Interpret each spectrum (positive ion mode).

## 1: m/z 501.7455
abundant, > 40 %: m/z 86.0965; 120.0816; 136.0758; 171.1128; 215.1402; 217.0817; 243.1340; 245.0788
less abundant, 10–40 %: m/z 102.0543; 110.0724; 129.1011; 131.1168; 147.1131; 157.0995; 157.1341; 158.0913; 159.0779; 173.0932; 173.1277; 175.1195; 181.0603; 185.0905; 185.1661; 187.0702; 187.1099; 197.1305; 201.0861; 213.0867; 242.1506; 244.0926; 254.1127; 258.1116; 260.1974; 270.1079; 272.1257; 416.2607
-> By mass alone: 147.1131 C6H15N2O2+, 102.0543 C4H8NO2+, 86.0965 C5H12N+. Possible markers: 86.0965 (leucine or isoleucine immonium). No confident formula. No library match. Eluted at 173 s.

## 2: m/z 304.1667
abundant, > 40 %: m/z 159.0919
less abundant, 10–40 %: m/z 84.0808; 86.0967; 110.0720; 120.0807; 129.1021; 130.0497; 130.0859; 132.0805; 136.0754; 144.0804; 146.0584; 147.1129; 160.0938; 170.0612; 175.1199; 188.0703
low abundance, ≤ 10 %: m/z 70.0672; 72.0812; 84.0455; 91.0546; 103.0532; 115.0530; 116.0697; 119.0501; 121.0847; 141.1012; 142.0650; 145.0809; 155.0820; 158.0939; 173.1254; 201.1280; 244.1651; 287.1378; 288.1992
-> [M+H]+ of C16H21N3O3; a weak lead is tryptophylvaline, CC(C)C(NC(=O)C(N)Cc1c[nH]c2ccccc12)C(=O)O or something close to it. Eluted at 165 s.
Structure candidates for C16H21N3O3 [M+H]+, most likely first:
- tryptophylvaline, CC(C)C(NC(=O)C(N)Cc1c[nH]c2ccccc12)C(=O)O 70%
- not listed 30%
Peak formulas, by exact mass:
- 72.0812 C4H10N+
- 84.0455 C4H6NO+
- 84.0808 C5H10N+
- 86.0967 C5H12N+
- 91.0546 C7H7+
- 110.0720 C5H8N3+
- 119.0501 C8H7O+
- 130.0497 C5H8NO3+
- 130.0859 C6H12NO2+
- 132.0805 C9H10N+
- 136.0754 C8H10NO+
- 142.0650 C10H8N+
- 144.0804 C10H10N+
- 147.1129 C6H15N2O2+
- 155.0820 C7H11N2O2+
- 159.0919 C10H11N2+
- 170.0612 C11H8NO+
- 188.0703 C11H10NO2+
- 201.1280 C14H17O+

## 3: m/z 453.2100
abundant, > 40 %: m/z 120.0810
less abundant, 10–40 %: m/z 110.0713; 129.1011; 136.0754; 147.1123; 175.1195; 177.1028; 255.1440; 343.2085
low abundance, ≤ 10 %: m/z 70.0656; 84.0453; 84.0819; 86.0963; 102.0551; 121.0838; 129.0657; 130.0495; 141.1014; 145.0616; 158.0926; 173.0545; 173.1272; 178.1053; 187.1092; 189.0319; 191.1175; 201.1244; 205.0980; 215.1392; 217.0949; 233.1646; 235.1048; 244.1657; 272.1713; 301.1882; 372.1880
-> By mass alone: 147.1123 C6H15N2O2+, 130.0495 C5H8NO3+, 129.0657 C5H9N2O2+, 102.0551 C4H8NO2+, 86.0963 C5H12N+, 84.0453 C4H6NO+. No confident formula. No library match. Eluted at 170 s.

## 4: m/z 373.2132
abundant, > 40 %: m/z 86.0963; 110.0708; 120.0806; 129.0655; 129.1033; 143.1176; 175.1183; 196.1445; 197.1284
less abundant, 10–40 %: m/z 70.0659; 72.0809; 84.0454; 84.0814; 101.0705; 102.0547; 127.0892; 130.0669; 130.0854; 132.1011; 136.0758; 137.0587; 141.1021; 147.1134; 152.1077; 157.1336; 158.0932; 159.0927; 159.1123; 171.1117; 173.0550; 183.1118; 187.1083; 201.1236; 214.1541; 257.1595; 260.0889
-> By mass alone: 173.0550 C6H9N2O4+, 129.0655 C5H9N2O2+, 102.0547 C4H8NO2+, 101.0705 C4H9N2O+, 86.0963 C5H12N+, 84.0814 C5H10N+, 84.0454 C4H6NO+, 72.0809 C4H10N+, 70.0659 C4H8N+. Possible markers: 86.0963 (leucine or isoleucine immonium), 84.0814 (lysine or pipecolate immonium), 84.0454 (glutamate or glutamine fragment). No confident formula. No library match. Eluted at 173 s.

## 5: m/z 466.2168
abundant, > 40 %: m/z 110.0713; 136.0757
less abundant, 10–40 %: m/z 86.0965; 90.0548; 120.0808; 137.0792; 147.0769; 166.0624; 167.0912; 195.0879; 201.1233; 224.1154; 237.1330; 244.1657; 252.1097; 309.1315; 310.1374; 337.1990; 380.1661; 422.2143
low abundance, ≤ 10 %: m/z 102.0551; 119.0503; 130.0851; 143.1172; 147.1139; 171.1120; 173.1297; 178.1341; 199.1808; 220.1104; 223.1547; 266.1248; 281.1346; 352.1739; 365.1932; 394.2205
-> Tentative composition C20H33N3NaO8+. This ion alone may not settle the call. Eluted at 168 s.
Peak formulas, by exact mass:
- 86.0965 C5H12N+
- 90.0548 C3H8NO2+
- 102.0551 C4H8NO2+
- 110.0713 C5H8N3+
- 119.0503 C8H7O+
- 136.0757 C8H10NO+
- 143.1172 C7H15N2O+
- 147.0769 C5H11N2O3+
- 167.0912 C6H15O5+
- 171.1120 C6H16N2NaO2+
- 178.1341 C10H16N3+
- 195.0879 C7H15O6+
- 199.1808 C11H23N2O+
- 201.1233 C9H17N2O3+
- 223.1547 C10H23O5+
- 224.1154 C12H15N3Na+
- 237.1330 C10H21O6+
- 244.1657 C11H22N3O3+
- 266.1248 C10H20NO7+
- 281.1346 C10H21N2O7+

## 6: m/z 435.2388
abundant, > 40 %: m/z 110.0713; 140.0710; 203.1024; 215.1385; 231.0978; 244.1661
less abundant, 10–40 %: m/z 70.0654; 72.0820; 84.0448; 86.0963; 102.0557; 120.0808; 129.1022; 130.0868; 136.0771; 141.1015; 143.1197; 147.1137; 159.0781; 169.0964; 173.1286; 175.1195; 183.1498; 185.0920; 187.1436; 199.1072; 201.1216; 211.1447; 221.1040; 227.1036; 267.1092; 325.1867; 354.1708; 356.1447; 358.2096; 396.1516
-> By mass alone: 136.0771 C8H10NO+, 102.0557 C4H8NO2+, 86.0963 C5H12N+, 84.0448 C4H6NO+, 72.0820 C4H10N+, 70.0654 C4H8N+. Possible markers: 136.0771 (tyrosine immonium), 86.0963 (leucine or isoleucine immonium), 84.0448 (glutamate or glutamine fragment). No confident formula. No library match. Eluted at 168 s.

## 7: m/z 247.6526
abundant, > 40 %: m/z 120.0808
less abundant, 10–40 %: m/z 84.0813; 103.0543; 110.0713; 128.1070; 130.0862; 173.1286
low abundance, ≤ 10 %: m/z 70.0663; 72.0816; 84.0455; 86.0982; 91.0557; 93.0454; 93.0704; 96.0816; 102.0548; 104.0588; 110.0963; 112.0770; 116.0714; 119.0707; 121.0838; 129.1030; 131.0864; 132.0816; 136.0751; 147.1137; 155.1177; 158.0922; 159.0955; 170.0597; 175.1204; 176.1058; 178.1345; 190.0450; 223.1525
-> No confident formula. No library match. Eluted at 174 s.

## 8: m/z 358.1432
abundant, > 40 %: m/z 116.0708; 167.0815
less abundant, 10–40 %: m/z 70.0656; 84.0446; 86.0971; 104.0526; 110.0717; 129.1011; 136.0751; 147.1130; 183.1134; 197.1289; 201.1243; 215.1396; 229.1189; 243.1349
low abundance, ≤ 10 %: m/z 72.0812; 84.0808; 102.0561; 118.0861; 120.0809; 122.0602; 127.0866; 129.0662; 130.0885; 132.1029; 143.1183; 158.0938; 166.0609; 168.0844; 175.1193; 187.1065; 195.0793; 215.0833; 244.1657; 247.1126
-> By mass alone: 147.1130 C6H15N2O2+, 132.1029 C6H14NO2+, 118.0861 C5H12NO2+, 116.0708 C5H10NO2+, 102.0561 C4H8NO2+, 86.0971 C5H12N+, 84.0808 C5H10N+, 84.0446 C4H6NO+, 72.0812 C4H10N+, 70.0656 C4H8N+. Possible markers: 86.0971 (leucine or isoleucine immonium). Formula candidates: C15H24N3O5S+ 0.15. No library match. Eluted at 167 s.

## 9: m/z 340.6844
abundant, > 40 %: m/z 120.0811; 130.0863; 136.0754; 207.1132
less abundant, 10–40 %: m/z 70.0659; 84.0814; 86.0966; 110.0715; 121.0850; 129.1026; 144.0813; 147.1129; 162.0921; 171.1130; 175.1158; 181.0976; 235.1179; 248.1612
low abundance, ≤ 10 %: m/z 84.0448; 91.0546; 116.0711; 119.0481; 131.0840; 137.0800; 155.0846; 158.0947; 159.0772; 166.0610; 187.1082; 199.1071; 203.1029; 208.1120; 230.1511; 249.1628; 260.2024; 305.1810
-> By mass alone: 116.0711 C5H10NO2+, 86.0966 C5H12N+, 84.0814 C5H10N+, 84.0448 C4H6NO+, 70.0659 C4H8N+. Possible markers: 86.0966 (leucine or isoleucine immonium), 84.0814 (lysine or pipecolate immonium). No confident formula. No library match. Eluted at 166 s.

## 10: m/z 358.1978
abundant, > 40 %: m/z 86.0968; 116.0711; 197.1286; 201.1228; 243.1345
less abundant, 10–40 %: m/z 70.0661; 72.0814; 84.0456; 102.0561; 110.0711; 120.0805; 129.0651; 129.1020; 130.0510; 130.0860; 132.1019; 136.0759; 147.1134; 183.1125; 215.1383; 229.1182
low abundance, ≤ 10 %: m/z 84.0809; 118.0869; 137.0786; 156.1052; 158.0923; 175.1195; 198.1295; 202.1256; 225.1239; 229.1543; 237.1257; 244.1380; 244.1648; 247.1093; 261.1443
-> [M+H]+ of C16H27N3O6; a weak lead is Glu-Leu-Pro, CC(C)CC(NC(=O)C(N)CCC(=O)O)C(=O)N1CCCC1C(=O)O or something close to it. Eluted at 164 s.
Structure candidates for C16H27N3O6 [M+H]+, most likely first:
- Glu-Ile-Pro, CCC(C)C(NC(=O)C(N)CCC(=O)O)C(=O)N1CCCC1C(=O)O 10%
- Glu-Leu-Pro, CC(C)CC(NC(=O)C(N)CCC(=O)O)C(=O)N1CCCC1C(=O)O 7%
- not listed 83%
Peak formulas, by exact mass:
- 70.0661 C4H8N+
- 72.0814 C4H10N+
- 84.0456 C4H6NO+
- 84.0809 C5H10N+
- 86.0968 C5H12N+
- 102.0561 C4H8NO2+
- 110.0711 C5H8N3+
- 116.0711 C5H10NO2+
- 118.0869 C5H12NO2+
- 129.0651 C5H9N2O2+
- 130.0510 C5H8NO3+
- 130.0860 C6H12NO2+
- 132.1019 C6H14NO2+
- 136.0759 C8H10NO+
- 147.1134 C6H15N2O2+
- 158.0923 C6H12N3O2+
- 183.1125 C9H15N2O2+
- 197.1286 C10H17N2O2+
- 201.1228 C9H17N2O3+
- 215.1383 C10H19N2O3+
- 225.1239 C11H17N2O3+
- 229.1182 C10H17N2O4+
- 229.1543 C11H21N2O3+
- 243.1345 C11H19N2O4+
- 244.1648 C11H22N3O3+
- 247.1093 C13H15N2O3+
- 261.1443 C11H21N2O5+ (loss of C5H7NO)

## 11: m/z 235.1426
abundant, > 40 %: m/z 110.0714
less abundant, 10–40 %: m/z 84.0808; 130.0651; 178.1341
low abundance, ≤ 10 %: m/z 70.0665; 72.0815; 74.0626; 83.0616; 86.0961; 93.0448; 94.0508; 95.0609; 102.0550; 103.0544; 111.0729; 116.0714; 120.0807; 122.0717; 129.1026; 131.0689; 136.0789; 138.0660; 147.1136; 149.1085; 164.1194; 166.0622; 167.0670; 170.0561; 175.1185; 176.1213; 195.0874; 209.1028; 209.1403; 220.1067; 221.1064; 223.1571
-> By mass alone: 130.0651 C9H8N+, 95.0609 C5H7N2+, 93.0448 C5H5N2+, 86.0961 C5H12N+, 84.0808 C5H10N+, 83.0616 C4H7N2+. Possible markers: 130.0651 (indole methylene). No confident formula. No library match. Eluted at 171 s.

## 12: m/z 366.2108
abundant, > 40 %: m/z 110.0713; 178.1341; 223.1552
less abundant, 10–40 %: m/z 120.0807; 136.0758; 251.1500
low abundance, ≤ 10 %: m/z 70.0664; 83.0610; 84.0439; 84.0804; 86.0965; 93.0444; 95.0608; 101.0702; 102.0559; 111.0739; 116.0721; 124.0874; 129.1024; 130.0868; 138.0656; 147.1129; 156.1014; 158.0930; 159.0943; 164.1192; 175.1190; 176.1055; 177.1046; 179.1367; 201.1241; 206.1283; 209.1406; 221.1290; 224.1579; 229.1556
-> By mass alone: 147.1129 C6H15N2O2+, 86.0965 C5H12N+. No confident formula. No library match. Eluted at 170 s.

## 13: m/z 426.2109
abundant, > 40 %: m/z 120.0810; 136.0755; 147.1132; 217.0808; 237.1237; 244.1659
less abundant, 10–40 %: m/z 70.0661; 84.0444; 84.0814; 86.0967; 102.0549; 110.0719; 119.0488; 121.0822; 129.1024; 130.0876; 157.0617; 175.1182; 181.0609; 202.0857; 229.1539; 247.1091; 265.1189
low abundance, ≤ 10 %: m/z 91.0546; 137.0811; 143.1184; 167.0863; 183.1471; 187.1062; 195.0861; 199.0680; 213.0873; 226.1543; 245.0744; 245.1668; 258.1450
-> By mass alone: 130.0876 C6H12NO2+, 102.0549 C4H8NO2+, 91.0546 C7H7+, 86.0967 C5H12N+, 84.0814 C5H10N+, 84.0444 C4H6NO+, 70.0661 C4H8N+. Possible markers: 86.0967 (leucine or isoleucine immonium). No confident formula. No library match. Eluted at 168 s.

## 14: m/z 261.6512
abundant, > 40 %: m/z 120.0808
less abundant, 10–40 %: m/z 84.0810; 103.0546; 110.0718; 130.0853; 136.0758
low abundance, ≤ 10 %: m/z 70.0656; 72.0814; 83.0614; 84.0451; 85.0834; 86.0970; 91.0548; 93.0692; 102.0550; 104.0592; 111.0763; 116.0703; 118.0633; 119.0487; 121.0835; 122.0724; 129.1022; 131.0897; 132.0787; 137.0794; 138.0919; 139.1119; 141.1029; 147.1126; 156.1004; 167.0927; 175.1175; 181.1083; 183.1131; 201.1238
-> No confident formula. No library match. Eluted at 171 s.

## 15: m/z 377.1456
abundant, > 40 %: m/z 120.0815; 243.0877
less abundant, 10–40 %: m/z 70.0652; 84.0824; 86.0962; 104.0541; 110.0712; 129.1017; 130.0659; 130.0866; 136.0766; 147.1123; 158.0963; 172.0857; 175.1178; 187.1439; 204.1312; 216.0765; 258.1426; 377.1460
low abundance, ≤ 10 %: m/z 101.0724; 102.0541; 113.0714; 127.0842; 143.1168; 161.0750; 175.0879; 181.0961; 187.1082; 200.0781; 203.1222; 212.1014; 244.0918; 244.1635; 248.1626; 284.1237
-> Tentatively Riboflavin, Cc1cc2nc3c(=O)[nH]c(=O)nc-3n(CC(O)C(O)C(O)CO)c2cc1C (C17H20N4O6, [M+H]+). Eluted at 170 s.
Structure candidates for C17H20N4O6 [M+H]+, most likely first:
- Riboflavin, Cc1cc2nc3c(=O)[nH]c(=O)nc-3n(CC(O)C(O)C(O)CO)c2cc1C 57%
- Cc1cc2nc3[nH]c(=O)n(CC(O)C(O)C(O)CO)c(=O)c3nc2cc1C 9%
- Cc1cc2nc(-c3nnco3)c(=O)n(CC(O)C(O)C(O)CO)c2cc1C 8%
- Cc1cccc2c1nc1c(=O)n(C)c(=O)nc-1n2CC(O)C(O)C(O)CO 6%
- not listed 20%
Peak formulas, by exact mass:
- 70.0652 C4H8N+
- 86.0962 C5H12N+
- 110.0712 C5H8N3+
- 113.0714 C5H9N2O+
- 130.0659 C9H8N+
- 130.0866 C6H12NO2+
- 136.0766 C8H10NO+
- 147.1123 C6H15N2O2+
- 158.0963 C11H12N+
- 175.0879 C10H11N2O+
- 187.1082 C8H15N2O3+
- 216.0765 C11H10N3O2+
- 284.1237 C12H18N3O5+ (loss of C5H3NO)
- 377.1460 C17H21N4O6+ (precursor)

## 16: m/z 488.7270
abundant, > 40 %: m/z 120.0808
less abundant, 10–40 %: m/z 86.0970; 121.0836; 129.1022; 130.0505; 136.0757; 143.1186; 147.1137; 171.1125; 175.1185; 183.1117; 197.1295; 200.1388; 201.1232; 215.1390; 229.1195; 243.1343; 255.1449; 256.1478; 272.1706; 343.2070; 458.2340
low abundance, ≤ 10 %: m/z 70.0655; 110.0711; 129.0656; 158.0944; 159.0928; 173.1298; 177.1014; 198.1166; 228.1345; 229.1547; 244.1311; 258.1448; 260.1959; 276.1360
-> By mass alone: 143.1186 C7H15N2O+, 130.0505 C5H8NO3+, 129.0656 C5H9N2O2+, 110.0711 C5H8N3+, 86.0970 C5H12N+, 70.0655 C4H8N+. Possible markers: 86.0970 (leucine or isoleucine immonium). No confident formula. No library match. Eluted at 174 s.

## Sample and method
Source: Mus musculus
Instrument: impact
Sample: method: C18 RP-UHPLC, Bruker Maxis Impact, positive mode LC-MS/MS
